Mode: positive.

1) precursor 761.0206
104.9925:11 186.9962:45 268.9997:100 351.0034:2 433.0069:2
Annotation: Likely salt cluster ion: C18H27O18Na10+. (p = 0.85). Eluted at 2.8 min.

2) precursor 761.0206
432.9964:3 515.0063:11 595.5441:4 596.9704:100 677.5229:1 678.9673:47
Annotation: Likely salt cluster ion: C18H27O18Na10+. This scan alone may not settle the call. (p = 0.84). Eluted at 2.8 min.

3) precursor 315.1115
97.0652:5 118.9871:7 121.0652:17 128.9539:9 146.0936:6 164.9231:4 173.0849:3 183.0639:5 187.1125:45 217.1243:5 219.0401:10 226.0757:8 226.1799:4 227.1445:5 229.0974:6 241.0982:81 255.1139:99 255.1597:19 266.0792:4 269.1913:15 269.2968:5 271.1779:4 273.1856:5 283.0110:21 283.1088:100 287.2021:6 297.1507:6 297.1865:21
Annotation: Small ions: 121.0652 C8H9O+, 97.0652 C6H9O+. Eluted at 2.9 min.

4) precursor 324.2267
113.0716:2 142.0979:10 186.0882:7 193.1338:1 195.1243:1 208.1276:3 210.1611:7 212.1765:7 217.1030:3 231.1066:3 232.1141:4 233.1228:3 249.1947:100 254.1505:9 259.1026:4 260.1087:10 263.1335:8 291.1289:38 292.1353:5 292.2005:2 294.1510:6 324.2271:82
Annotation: Losses from the precursor: C2H5NO2 to 249.1947. Small ions: 142.0979 C6H12N3O+. Eluted at 3.0 min.

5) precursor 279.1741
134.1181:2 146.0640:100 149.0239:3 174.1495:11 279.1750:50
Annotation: Ion formula probably C20H23O+. Possibly formed in the source. Much of the strong signal is not assigned to this ion. Eluted at 3.0 min.

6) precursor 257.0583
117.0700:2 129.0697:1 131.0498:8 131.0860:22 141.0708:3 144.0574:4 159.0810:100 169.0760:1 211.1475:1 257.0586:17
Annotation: Losses from the precursor: H3PO4 to 159.0810. Small ions: 131.0860 C10H11+. Ranked ion formulas (unconfirmed): C11H14O5P+ 0.41; C12H14ClO4+ 0.17. Eluted at 3.0 min.

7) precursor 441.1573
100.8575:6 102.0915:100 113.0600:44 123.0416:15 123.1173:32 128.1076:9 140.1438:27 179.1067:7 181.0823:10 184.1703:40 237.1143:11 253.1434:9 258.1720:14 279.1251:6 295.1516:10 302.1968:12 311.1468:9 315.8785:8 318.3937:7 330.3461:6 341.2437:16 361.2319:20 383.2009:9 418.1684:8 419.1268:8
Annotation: Small ions: 140.1438 C9H18N+, 128.1076 C7H14NO+, 123.1173 C9H15+, 113.0600 C6H9O2+, 102.0915 C5H12NO+. Eluted at 3.1 min.

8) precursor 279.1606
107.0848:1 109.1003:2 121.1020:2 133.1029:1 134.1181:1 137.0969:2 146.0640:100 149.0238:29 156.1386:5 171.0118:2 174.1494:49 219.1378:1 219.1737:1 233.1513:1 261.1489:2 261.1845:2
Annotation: Ion formula probably C16H23O4+. This scan alone may not settle the call. Much of the strong signal is not assigned to this ion. Eluted at 3.2 min.

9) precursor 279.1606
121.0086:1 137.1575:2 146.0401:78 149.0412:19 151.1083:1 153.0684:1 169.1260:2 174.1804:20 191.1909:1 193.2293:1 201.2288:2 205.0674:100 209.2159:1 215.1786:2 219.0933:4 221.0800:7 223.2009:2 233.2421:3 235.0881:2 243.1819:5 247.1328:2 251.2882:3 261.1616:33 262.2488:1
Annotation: Ion formula C16H23O4+; adduct and structure open. This scan alone may not settle the call. Much of the strong signal is not assigned to this ion. Eluted at 3.2 min.

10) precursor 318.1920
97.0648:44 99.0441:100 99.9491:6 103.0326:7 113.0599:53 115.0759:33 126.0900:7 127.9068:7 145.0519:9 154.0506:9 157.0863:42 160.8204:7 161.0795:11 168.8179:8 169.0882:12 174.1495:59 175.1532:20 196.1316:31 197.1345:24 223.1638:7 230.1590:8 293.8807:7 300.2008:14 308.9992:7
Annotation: Ion formula C15H28NO6+; adduct and structure open. This scan alone may not settle the call. (p = 0.97). Eluted at 3.2 min.
Fragment ions: 97.0648 C6H9O+; 99.0441 C5H7O2+; 113.0599 C6H9O2+; 115.0759 C6H11O2+; 154.0506 C7H8NO3+ (loss of C8H20O3); 157.0863 C8H13O3+ (loss of C7H15NO3); 169.0882 C12H11N+•; 174.1495 C9H20NO2+ (loss of C6H8O4)

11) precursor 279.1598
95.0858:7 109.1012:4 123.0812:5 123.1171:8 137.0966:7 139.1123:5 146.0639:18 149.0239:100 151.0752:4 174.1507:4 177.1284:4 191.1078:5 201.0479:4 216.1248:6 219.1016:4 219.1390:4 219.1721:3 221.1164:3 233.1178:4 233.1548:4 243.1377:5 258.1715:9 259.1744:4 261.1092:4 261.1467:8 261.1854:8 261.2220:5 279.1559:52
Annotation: Likely formula C16H22O4 ([M+H]+, ion C16H23O4+). Class: Benzene and substituted derivatives. (p = 0.79). Eluted at 3.4 min.
Fragment ions: 95.0858 C7H11+ (loss of C9H12O4); 109.1012 C8H13+ (loss of C8H10O4); 123.0812 C8H11O+ (loss of C8H12O3); 123.1171 C9H15+ (loss of C7H8O4); 137.0966 C9H13O+ (loss of C7H10O3); 139.1123 C9H15O+ (loss of C7H8O3); 149.0239 C8H5O3+ (loss of C8H18O); 177.1284 C12H17O+ (loss of C4H6O3); 191.1078 C12H15O2+ (loss of C4H8O2); 219.1390 C14H19O2+ (loss of C2H4O2); 233.1178 C14H17O3+ (loss of C2H6O); 243.1377 C16H19O2+ (loss of 2 H2O)

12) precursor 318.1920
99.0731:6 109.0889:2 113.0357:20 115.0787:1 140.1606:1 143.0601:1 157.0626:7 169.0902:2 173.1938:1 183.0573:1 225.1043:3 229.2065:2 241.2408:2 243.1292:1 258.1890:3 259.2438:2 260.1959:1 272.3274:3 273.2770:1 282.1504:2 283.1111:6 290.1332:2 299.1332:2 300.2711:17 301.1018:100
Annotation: Ion formula C15H28NO6+; adduct and structure open. This scan alone may not settle the call. Much of the strong signal is not assigned to this ion. Eluted at 3.4 min.

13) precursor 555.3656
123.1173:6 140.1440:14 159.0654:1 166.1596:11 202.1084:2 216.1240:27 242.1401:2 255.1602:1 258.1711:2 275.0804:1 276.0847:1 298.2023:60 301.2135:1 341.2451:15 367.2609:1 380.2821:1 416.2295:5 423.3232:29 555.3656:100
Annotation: Likely formula C29H50N2O8 ([M+H]+, ion C29H51N2O8+). This scan alone may not settle the call. (p = 0.83). Eluted at 3.5 min.
Fragment ions: 123.1173 C9H15+; 140.1440 C9H18N+; 166.1596 C11H20N+; 216.1240 C10H18NO4+; 298.2023 C16H28NO4+; 341.2451 C18H33N2O4+; 416.2295 C20H34NO8+ (loss of C9H17N); 423.3232 C24H43N2O4+ (loss of C5H8O4); 555.3656 C29H51N2O8+ precursor

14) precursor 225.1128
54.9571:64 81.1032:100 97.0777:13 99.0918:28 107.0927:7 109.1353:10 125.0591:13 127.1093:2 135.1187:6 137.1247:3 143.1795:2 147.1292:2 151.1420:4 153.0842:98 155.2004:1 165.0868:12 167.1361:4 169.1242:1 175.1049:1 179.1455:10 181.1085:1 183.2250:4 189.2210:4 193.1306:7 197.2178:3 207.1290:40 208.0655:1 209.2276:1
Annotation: Ion formula C12H17O4+; adduct and structure open. This scan alone may not settle the call. Much of the strong signal is not assigned to this ion. Eluted at 3.5 min.

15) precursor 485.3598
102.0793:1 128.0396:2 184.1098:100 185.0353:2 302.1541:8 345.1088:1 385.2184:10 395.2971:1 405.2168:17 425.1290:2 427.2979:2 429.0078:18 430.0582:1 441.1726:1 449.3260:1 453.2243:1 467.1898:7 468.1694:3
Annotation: Ion formula probably C26H49N2O6+. This scan alone may not settle the call. (p = 0.78). Eluted at 3.5 min.

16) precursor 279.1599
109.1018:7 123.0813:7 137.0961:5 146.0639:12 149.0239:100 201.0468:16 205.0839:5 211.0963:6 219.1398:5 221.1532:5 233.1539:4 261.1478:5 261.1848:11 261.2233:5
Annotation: Tentatively Dibutyl phthalate, CCCCOC(=O)c1ccccc1C(=O)OCCCC or a related isomer (C16H22O4, [M+H]+). Class: Benzene and substituted derivatives. This scan alone may not settle the call. (p = 0.55). Eluted at 3.6 min.
Chance of each structure for C16H22O4 [M+H]+: Dibutyl phthalate, CCCCOC(=O)c1ccccc1C(=O)OCCCC, p=0.20; Butyl isobutyl phthalate, CCCCOC(=O)c1ccccc1C(=O)OCC(C)C, p=0.11; Diisobutyl phthalate, CC(C)COC(=O)c1ccccc1C(=O)OCC(C)C, p=0.04; Octyl hydrogen phthalate, CCCCCCCCOC(=O)c1ccccc1C(=O)O, p=0.04; not listed, p=0.61
Fragment ions: 109.1018 C8H13+ (loss of C8H10O4); 123.0813 C8H11O+ (loss of C8H12O3); 137.0961 C9H13O+ (loss of C7H10O3); 149.0239 C8H5O3+ (loss of C8H18O); 211.0963 C11H15O4+ (loss of C5H8); 221.1532 C14H21O2+ (loss of C2H2O2); 233.1539 C15H21O2+ (loss of CH2O2)

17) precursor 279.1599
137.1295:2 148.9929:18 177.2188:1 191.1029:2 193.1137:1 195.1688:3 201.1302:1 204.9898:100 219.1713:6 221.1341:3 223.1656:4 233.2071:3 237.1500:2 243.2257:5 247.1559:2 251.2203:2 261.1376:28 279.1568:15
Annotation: Ion formula C16H23O4+; adduct and structure open. This scan alone may not settle the call. Much of the strong signal is not assigned to this ion. Eluted at 3.6 min.

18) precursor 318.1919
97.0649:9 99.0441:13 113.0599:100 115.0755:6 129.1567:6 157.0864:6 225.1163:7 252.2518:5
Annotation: Ion formula probably C15H28NO6+. (p = 0.71). Eluted at 3.6 min.
Fragment ions: 97.0649 C6H9O+; 99.0441 C5H7O2+; 113.0599 C6H9O2+; 115.0755 C6H11O2+; 157.0864 C8H13O3+ (loss of C7H15NO3)

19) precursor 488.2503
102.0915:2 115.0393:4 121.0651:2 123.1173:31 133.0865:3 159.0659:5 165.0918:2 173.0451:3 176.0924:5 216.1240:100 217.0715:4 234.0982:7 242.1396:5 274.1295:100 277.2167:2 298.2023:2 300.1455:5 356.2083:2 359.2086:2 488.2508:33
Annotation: Ion formula probably C23H38NO10+. (p = 0.69). Eluted at 3.6 min.
Fragment ions: 123.1173 C9H15+; 159.0659 C7H11O4+; 176.0924 C7H14NO4+; 216.1240 C10H18NO4+; 217.0715 C9H13O6+; 234.0982 C9H16NO6+; 242.1396 C12H20NO4+; 274.1295 C12H20NO6+; 300.1455 C14H22NO6+ (loss of C9H16O4); 488.2508 C23H38NO10+ precursor

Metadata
Species: Homo sapiens
Instrument: LTQ Velos ETD
Preparation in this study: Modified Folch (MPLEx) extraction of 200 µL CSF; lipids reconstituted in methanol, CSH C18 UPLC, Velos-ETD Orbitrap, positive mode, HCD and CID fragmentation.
Method: lipidomics LC-MS/MS positive mode
Clinical group: reference population (no known metabolic disease)
Material: cerebrospinal fluid
Title: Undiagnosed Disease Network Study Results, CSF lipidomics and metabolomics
